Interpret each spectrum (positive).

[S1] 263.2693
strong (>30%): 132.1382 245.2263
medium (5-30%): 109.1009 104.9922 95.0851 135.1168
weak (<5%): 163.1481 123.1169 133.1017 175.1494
Tentative composition C14H35N2O2+. Elutes at 18.3 min.
Peak formulas, by exact mass: 95.0851 C7H11+ | 109.1009 C8H13+ | 123.1169 C9H15+ | 132.1382 C7H18NO+ | 135.1168 C10H15+

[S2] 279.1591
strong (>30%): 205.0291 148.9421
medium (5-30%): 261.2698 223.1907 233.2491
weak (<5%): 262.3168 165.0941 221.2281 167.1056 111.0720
Composition C16H23O4+; not identified further. A better scan would help confirm this. Some main peaks are unassigned, so the spectrum may be mixed. Elutes at 18.4 min.

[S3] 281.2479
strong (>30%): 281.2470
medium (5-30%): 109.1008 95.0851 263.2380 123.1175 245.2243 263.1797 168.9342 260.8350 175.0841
Tentative composition C18H33O2+. Elutes at 18.5 min.

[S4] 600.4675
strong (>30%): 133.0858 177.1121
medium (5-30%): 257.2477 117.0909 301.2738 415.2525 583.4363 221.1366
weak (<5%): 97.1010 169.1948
[M+NH4]+ of C30H62O10; probably Polidocanol, CCCCCCCCCCCCOCCOCCOCCOCCOCCOCCOCCOCCOCCO or a near isomer. Elutes at 18.5 min.
Peak formulas, by exact mass: 97.1010 C7H13+ | 117.0909 C6H13O2+ | 133.0858 C6H13O3+ | 169.1948 C12H25+ | 177.1121 C8H17O4+ | 257.2477 C16H33O2+ | 301.2738 C18H37O3+ | 415.2525 C18H39O10+
Candidates for C30H62O10 [M+NH4]+, with the chance of each: Polidocanol, CCCCCCCCCCCCOCCOCCOCCOCCOCCOCCOCCOCCOCCO 88% | something else 12%

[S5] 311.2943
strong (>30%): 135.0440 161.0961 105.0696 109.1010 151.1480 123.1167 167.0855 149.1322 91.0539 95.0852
Likely formula C20H38O2 ([M+H]+, ion C20H39O2+). Elutes at 18.6 min.
Peak formulas, by exact mass: 91.0539 C7H7+ | 95.0852 C7H11+ | 105.0696 C8H9+ | 109.1010 C8H13+ | 123.1167 C9H15+ | 149.1322 C11H17+ | 151.1480 C11H19+

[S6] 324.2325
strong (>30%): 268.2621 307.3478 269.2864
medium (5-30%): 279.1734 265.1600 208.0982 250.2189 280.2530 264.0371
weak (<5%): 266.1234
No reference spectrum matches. No confident formula. Neutral losses: C2H7N to 279.1734, C3H9N to 265.1600. Elutes at 18.8 min.

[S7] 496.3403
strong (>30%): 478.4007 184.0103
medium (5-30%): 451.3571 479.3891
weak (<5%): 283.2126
Tentative composition C24H51NO7P+. A better scan would help confirm this. Some main peaks are unassigned, so the spectrum may be mixed. Elutes at 18.8 min.

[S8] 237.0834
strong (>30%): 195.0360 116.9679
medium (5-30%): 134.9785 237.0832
Probably not a sample metabolite as such: calcium adduct ion, CaC8H21O3S+. Elutes at 18.9 min.

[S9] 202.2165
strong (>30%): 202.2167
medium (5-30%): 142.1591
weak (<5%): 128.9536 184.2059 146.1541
Likely formula C12H27NO ([M+H]+, ion C12H28NO+). Elutes at 18.9 min.
Peak formulas, by exact mass: 142.1591 C9H20N+ | 146.1541 C8H20NO+ | 184.2059 C12H26N+ | 202.2167 C12H28NO+ precursor

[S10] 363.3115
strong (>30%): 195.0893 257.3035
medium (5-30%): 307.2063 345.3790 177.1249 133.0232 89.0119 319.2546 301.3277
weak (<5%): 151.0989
Composition C20H43O5+; not identified further. A better scan would help confirm this. Some main peaks are unassigned, so the spectrum may be mixed. Elutes at 18.9 min.

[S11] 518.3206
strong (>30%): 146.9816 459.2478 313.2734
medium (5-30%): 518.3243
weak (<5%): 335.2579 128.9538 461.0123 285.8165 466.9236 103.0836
Likely formula C24H50NO7P ([M+Na]+, ion C24H50NNaO7P+). Elutes at 19.0 min.
Peak formulas, by exact mass: 146.9816 C2H5NaO4P+ | 313.2734 C19H37O3+ | 335.2579 C21H35O3+ | 459.2478 C21H41NaO7P+ | 518.3243 C24H50NNaO7P+ precursor

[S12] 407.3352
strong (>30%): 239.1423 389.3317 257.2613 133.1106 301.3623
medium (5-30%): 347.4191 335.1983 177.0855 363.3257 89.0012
Composition C22H47O6+; not identified further. A better scan would help confirm this. Some main peaks are unassigned, so the spectrum may be mixed. Elutes at 19.0 min.

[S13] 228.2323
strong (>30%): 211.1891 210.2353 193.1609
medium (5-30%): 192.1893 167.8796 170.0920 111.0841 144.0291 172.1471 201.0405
Tentative composition C14H30NO+. A better scan would help confirm this. Some main peaks are unassigned, so the spectrum may be mixed. Elutes at 19.2 min.

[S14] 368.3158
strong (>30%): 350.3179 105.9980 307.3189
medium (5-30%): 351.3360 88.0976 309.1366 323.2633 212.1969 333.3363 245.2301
Composition C22H42NO3+; not identified further. A better scan would help confirm this. Some main peaks are unassigned, so the spectrum may be mixed. Elutes at 19.2 min.

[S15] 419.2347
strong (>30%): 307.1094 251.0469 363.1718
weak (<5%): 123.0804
Tentatively CC(C)(C)c1ccc(OP(=O)(O)Oc2ccccc2C(C)(C)C)c(C(C)(C)C)c1 or a related isomer (C24H35O4P, [M+H]+). Elutes at 19.3 min.
Peak formulas, by exact mass: 251.0469 C12H12O4P+ | 307.1094 C16H20O4P+ | 363.1718 C20H28O4P+
Candidates for C24H35O4P [M+H]+, with the chance of each: CC(C)(C)c1ccc(OP(=O)(O)Oc2ccccc2C(C)(C)C)c(C(C)(C)C)c1 11% | CC(C)(C)c1ccc(OP(=O)(O)Oc2ccc(C(C)(C)C)cc2C(C)(C)C)cc1 (in silico) 5% | something else 84%

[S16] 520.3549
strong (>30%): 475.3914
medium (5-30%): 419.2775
Tentative composition C30H51NO4P+. A better scan would help confirm this. Some main peaks are unassigned, so the spectrum may be mixed. Elutes at 19.4 min.

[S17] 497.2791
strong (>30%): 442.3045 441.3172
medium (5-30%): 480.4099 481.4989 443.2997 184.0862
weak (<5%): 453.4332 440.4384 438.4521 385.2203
Tentative composition C24H41N4O5S+. A better scan would help confirm this. Some main peaks are unassigned, so the spectrum may be mixed. Elutes at 19.5 min.

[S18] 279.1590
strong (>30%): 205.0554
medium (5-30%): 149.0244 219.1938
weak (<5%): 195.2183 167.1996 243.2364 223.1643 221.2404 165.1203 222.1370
Composition C16H23O4+; not identified further. A better scan would help confirm this. Some main peaks are unassigned, so the spectrum may be mixed. Elutes at 19.6 min.

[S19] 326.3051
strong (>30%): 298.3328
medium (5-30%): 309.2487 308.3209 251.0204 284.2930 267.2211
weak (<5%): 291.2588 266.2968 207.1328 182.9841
Tentative composition C20H40NO2+. Some main peaks are unassigned, so the spectrum may be mixed. Elutes at 19.7 min.

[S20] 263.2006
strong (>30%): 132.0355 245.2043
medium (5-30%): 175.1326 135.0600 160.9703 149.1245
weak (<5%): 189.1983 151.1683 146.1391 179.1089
Composition C17H27O2+; not identified further. A better scan would help confirm this. Some main peaks are unassigned, so the spectrum may be mixed. Elutes at 19.8 min.

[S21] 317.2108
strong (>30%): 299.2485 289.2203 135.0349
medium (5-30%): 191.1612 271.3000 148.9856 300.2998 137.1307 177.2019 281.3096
Composition C20H29O3+; not identified further. A better scan would help confirm this. Some main peaks are unassigned, so the spectrum may be mixed. Elutes at 19.9 min.

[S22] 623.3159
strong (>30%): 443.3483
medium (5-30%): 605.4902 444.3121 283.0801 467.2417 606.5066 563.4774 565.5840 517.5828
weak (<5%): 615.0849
Composition C27H53NaO12P+; not identified further. A better scan would help confirm this. Elutes at 20.0 min.

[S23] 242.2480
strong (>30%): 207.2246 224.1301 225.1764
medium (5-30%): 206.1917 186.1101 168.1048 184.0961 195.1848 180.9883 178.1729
Tentative composition C15H32NO+. A better scan would help confirm this. Some main peaks are unassigned, so the spectrum may be mixed. Elutes at 20.1 min.

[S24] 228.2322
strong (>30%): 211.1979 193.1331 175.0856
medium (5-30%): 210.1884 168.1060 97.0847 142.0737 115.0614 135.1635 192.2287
Composition C14H30NO+; not identified further. A better scan would help confirm this. Some main peaks are unassigned, so the spectrum may be mixed. Elutes at 20.2 min.

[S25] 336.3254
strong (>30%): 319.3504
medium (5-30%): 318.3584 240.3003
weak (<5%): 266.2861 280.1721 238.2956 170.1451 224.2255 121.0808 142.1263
Composition C22H42NO+; not identified further. A better scan would help confirm this. Some main peaks are unassigned, so the spectrum may be mixed. Elutes at 20.2 min.

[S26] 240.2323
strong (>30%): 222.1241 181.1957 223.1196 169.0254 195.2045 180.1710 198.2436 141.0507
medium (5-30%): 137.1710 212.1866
Tentative composition C15H30NO+. A better scan would help confirm this. Some main peaks are unassigned, so the spectrum may be mixed. Elutes at 20.3 min.

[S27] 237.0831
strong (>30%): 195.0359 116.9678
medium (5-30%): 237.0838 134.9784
Probably not a sample metabolite as such: calcium adduct ion, CaC8H21O3S+. Elutes at 20.3 min.

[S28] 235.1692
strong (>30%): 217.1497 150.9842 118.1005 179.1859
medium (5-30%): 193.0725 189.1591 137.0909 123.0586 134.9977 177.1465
Tentative composition C15H23O2+. Some main peaks are unassigned, so the spectrum may be mixed. Elutes at 20.4 min.

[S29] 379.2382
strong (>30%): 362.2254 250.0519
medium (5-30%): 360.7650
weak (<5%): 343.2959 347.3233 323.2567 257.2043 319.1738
Composition C24H31N2O2+; not identified further. A better scan would help confirm this. Some main peaks are unassigned, so the spectrum may be mixed. Elutes at 20.5 min.

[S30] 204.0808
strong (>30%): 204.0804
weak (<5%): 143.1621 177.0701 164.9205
Tentative composition C15H10N+. A better scan would help confirm this. Elutes at 20.5 min.

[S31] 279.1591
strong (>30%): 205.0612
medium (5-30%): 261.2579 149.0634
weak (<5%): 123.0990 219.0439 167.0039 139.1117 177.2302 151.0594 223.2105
Composition C16H23O4+; not identified further. A better scan would help confirm this. Some main peaks are unassigned, so the spectrum may be mixed. Elutes at 20.6 min.

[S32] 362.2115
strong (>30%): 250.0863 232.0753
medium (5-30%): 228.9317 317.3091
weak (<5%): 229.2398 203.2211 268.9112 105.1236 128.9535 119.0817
[M+H]+ of C24H27NO2; probably Octocrylene, CCCCC(CC)COC(=O)C(C#N)=C(c1ccccc1)c1ccccc1 or a near isomer. Elutes at 20.6 min.
Peak formulas, by exact mass: 232.0753 C16H10NO+ | 250.0863 C16H12NO2+
Candidates for C24H27NO2 [M+H]+, with the chance of each: Octocrylene, CCCCC(CC)COC(=O)C(C#N)=C(c1ccccc1)c1ccccc1 46% | something else 54%

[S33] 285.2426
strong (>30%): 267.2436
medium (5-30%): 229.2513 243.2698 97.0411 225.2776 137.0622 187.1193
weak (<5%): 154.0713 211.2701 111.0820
Tentative composition C17H33O3+. A better scan would help confirm this. Some main peaks are unassigned, so the spectrum may be mixed. Elutes at 20.7 min.

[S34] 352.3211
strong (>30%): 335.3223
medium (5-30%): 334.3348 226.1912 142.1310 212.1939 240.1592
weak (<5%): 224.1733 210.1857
Composition C22H42NO2+; not identified further. A better scan would help confirm this. Some main peaks are unassigned, so the spectrum may be mixed. Elutes at 20.8 min.

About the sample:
Species: Homo sapiens
MS platform: LTQ Orbitrap Velos
Material: primary lung fibroblasts
Method: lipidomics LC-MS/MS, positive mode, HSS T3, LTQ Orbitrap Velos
Treatment: icMERS-CoV infection
Time: 0 h
Study: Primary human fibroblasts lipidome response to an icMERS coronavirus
